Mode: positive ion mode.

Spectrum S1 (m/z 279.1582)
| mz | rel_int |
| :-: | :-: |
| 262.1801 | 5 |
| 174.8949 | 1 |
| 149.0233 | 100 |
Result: Ion C16H23O4+, likely [M+H]+ of C16H22O4; structure open. Confidence 0.77. Retention time: 1455 s.
Structure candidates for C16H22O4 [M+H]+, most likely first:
Dibutyl phthalate, CCCCOC(=O)c1ccccc1C(=O)OCCCC, p=0.27
Diisobutyl phthalate, CC(C)COC(=O)c1ccccc1C(=O)OCC(C)C, p=0.07
Octyl hydrogen phthalate, CCCCCCCCOC(=O)c1ccccc1C(=O)O, p=0.06
something else, p=0.60

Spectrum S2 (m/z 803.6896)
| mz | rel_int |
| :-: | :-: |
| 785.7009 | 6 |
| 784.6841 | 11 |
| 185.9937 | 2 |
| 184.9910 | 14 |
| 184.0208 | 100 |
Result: Tentative composition C46H94N2O6P+. What was isolated is the M+2 isotope of that ion. Retention time: 1430 s.

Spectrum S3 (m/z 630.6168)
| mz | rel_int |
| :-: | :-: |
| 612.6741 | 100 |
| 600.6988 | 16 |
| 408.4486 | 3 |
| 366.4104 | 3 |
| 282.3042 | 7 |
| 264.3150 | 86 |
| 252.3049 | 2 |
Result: Composition C42H80NO2+; not identified further. A better scan would help confirm this. Some main peaks are unassigned, so the spectrum may be mixed. Retention time: 1459 s.

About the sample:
Sample origin: Homo sapiens
MS platform: LTQ Velos ETD
Sample: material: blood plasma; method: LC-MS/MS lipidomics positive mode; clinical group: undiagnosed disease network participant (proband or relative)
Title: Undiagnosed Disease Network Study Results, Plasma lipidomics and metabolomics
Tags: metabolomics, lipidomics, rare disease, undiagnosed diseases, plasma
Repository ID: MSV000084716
